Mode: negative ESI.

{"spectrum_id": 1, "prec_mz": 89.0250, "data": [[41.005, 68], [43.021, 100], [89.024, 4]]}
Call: The ion is C3H5O3-. This scan alone may not settle the call. Elutes at 3.8 min.

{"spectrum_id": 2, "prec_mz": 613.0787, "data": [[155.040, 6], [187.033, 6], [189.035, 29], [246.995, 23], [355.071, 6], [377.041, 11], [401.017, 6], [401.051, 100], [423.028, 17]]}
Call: Tentative formulas, best first: C27H21N2O13S- (100% of fragment height). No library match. Elutes at 3.9 min.

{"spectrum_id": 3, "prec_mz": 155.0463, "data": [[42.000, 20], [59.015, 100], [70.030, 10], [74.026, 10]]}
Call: Ion formula probably C6H7N2O3-. This scan alone may not settle the call. Confidence 0.85. Elutes at 3.8 min.
Assigned peaks: 42.000 = CNO-; 59.015 = C2H3O2- loss of C4H4N2O; 70.030 = C3H4NO- loss of C3H3NO2; 74.026 = C2H4NO2- loss of C4H3NO

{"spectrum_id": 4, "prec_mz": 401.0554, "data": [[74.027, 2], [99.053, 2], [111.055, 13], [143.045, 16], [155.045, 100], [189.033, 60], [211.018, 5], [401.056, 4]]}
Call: Ion formula probably C23H14O5P-. Possibly formed in the source. Some main peaks are unassigned, so the spectrum may be mixed. Elutes at 3.9 min.

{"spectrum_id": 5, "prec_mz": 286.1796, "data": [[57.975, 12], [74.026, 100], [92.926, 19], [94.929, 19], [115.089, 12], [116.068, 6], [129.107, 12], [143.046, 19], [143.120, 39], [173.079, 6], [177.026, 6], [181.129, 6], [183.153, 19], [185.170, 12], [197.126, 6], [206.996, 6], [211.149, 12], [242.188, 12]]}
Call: Mass differences fit CO2 to 242.188, C2H5NO2 to 211.149. By mass alone: 143.120 C7H15N2O-, 74.026 C2H4NO2-. Often a marker: 74.026 (glycinate); isomers are possible. Formula: undetermined. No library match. Elutes at 3.8 min.

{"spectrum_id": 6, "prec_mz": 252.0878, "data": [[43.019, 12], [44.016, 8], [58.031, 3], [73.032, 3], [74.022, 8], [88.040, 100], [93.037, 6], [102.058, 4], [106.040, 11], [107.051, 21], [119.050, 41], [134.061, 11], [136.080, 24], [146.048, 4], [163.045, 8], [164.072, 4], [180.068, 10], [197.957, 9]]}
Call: Tentative formulas, best first: C12H14NO5- (50% of fragment height). The first would be C12H15NO5 as [M-H]-. Under C12H14NO5-: peaks explained: 180.068 C9H10NO3-, 164.072 C9H10NO2-, 134.061 C8H8NO-, 119.050 C8H7O-, 107.051 C7H7O-, 88.040 C3H6NO2-, 43.019 C2H3O-. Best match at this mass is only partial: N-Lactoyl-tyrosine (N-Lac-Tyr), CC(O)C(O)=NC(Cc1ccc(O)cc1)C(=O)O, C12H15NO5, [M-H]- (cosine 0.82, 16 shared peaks). Elutes at 3.8 min.

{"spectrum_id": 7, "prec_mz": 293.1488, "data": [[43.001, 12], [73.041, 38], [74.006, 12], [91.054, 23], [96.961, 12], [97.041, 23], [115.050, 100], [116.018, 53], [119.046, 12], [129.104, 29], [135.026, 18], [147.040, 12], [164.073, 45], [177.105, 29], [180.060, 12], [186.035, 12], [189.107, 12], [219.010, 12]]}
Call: Likely H-Tyr-Leu-OH, CC(C)CC(NC(=O)C(N)Cc1ccc(O)cc1)C(=O)O or a close isomer (C15H22N2O4, [M-H]-). This scan alone may not settle the call. Confidence 0.80. The spectrum may be mixed. Elutes at 3.8 min.
Assigned peaks: 73.041 = C2H5N2O-; 91.054 = C7H7-; 97.041 = C4H5N2O-; 115.050 = C4H7N2O2-; 119.046 = C3H7N2O3-; 129.104 = C6H13N2O-; 147.040 = C4H7N2O4-; 177.105 = C10H13N2O-
Ranked candidates for C15H22N2O4 [M-H]-: H-Tyr-Leu-OH, CC(C)CC(NC(=O)C(N)Cc1ccc(O)cc1)C(=O)O, p=49%; H-Tyr-Ile-OH, CCC(C)C(NC(=O)C(N)Cc1ccc(O)cc1)C(=O)O, p=30%; not listed, p=21%

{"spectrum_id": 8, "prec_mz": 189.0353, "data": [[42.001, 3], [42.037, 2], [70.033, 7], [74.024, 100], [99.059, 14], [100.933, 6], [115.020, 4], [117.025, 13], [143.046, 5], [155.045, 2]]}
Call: By mass alone: 74.024 C2H4NO2-. Often a marker: 74.024 (glycinate); isomers are possible. Tentative formulas, best first: C6H9N2O3S- (53% of fragment height). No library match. Elutes at 3.8 min.

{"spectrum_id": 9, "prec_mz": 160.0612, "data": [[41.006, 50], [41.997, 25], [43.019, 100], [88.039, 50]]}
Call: C6H10NO4-; most likely C6H11NO4 as [M-H]-. No structure assigned. Elutes at 3.8 min.

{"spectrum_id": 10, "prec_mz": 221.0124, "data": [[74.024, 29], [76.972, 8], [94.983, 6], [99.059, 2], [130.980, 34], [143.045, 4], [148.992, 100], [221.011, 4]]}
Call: Likely metal adduct ion. Confidence 0.58. Elutes at 3.8 min.

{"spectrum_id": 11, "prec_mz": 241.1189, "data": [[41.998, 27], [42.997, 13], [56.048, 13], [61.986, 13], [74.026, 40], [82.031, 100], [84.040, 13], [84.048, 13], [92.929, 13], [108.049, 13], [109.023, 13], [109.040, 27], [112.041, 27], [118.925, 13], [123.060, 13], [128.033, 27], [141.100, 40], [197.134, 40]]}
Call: The ion is C11H17N2O4-. This scan alone may not settle the call. Some main peaks are unassigned, so the spectrum may be mixed. Elutes at 3.8 min.

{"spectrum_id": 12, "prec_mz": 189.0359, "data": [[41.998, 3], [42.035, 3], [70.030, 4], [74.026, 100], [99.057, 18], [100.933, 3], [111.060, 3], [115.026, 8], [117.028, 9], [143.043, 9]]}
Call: By mass alone: 99.057 C4H7N2O-, 74.026 C2H4NO2-. Often a marker: 74.026 (glycinate); isomers are possible. Formula: undetermined. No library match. Elutes at 3.8 min.

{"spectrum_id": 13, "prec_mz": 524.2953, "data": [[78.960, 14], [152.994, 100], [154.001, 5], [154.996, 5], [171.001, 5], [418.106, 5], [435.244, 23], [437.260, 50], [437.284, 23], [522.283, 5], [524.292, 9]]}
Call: Ion formula probably C24H47NO9P-. This scan alone may not settle the call. Elutes at 3.8 min.

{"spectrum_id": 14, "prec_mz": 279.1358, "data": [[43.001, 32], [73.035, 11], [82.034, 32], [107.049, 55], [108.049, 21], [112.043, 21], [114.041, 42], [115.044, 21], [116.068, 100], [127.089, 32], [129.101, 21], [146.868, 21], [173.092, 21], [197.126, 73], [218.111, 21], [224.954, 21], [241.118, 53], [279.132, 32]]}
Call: The ion is C14H19N2O4-. This scan alone may not settle the call. Some main peaks are unassigned, so the spectrum may be mixed. Elutes at 3.8 min.

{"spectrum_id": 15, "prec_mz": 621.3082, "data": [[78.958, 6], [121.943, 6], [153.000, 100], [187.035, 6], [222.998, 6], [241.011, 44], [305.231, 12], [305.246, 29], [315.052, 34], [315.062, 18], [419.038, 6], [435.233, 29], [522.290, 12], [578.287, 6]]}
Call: The ion is C29H50O12P-. This scan alone may not settle the call. Elutes at 3.8 min.

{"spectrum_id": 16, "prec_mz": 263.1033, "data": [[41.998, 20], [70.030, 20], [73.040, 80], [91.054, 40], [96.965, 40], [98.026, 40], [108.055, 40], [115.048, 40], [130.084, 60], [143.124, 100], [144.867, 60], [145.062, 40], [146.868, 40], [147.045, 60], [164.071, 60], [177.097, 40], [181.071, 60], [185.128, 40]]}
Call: Ion formula probably C13H15N2O4-. Some main peaks are unassigned, so the spectrum may be mixed. Elutes at 3.7 min.

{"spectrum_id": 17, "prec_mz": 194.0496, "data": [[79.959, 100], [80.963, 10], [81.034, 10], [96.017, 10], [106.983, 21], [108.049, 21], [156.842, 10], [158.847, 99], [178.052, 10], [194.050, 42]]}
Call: [M-H]- of C6H13NO4S, probably MES, O=S(=O)(O)CCN1CCOCC1. Confidence 0.79. Elutes at 3.8 min.
Assigned peaks: 81.034 = C5H5O-; 108.049 = C3H10NOS- loss of C3H2O3; 194.050 = C6H12NO4S- (precursor)
Ranked candidates for C6H13NO4S [M-H]-: MES, O=S(=O)(O)CCN1CCOCC1, p=79%; not listed, p=21%

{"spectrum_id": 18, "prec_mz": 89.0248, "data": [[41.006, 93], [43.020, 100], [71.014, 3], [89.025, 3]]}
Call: The ion is C3H5O3-. This scan alone may not settle the call. Elutes at 3.8 min.

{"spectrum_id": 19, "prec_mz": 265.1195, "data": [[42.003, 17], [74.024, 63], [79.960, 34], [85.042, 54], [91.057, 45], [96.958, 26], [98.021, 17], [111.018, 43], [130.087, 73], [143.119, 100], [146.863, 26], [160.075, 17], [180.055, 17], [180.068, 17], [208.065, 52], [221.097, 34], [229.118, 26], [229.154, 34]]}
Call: Tentative formulas, best first: C13H17N2O4- (51% of fragment height). The first would be C13H18N2O4 as [M-H]-. Under C13H17N2O4-: assigned ions: 180.068 C9H10NO3-, 130.087 C6H12NO2-, 85.042 C3H5N2O-, 74.024 C2H4NO2-. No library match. Elutes at 3.7 min.

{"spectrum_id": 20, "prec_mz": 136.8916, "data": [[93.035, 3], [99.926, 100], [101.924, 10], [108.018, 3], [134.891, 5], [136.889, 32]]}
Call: Likely inorganic or metal-containing ion. Confidence 0.80. Elutes at 3.8 min.

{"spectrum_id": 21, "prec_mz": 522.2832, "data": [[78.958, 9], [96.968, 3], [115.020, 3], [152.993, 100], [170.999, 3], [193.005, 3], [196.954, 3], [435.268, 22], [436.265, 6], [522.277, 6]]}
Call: The ion is C24H45NO9P-. Elutes at 3.8 min.

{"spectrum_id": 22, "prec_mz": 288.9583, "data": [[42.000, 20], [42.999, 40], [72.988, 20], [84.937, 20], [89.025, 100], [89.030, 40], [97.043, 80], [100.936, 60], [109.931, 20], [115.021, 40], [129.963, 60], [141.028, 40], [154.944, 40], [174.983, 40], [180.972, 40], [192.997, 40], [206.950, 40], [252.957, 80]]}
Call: Likely inorganic or metal-containing ion. Confidence 0.65. Elutes at 3.9 min.

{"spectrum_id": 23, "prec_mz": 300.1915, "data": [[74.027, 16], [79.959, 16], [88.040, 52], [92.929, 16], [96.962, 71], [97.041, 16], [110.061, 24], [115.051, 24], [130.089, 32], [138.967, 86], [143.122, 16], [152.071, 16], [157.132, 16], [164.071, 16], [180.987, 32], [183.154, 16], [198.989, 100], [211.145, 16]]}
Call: By mass alone: 97.041 C4H5N2O-, 88.040 C3H6NO2-. Formula: undetermined. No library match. The spectrum may be mixed. Elutes at 3.8 min.

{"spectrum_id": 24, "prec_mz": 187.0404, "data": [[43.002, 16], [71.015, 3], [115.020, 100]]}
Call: Tentative formulas, best first: C11H7O3- (65% of fragment height). The first would be C11H8O3 as [M-H]-. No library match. Elutes at 3.8 min.

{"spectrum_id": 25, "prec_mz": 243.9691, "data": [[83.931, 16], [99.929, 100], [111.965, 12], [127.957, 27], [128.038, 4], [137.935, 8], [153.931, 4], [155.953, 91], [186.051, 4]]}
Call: Likely inorganic or metal-containing ion. Confidence 0.80. Elutes at 3.8 min.

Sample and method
Species: Homo sapiens
Acquired on: ABI Sciex 6600 TripleTOF
Material: Cultured cells
Strain: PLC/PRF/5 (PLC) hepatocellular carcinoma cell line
Genotype: wild type
Run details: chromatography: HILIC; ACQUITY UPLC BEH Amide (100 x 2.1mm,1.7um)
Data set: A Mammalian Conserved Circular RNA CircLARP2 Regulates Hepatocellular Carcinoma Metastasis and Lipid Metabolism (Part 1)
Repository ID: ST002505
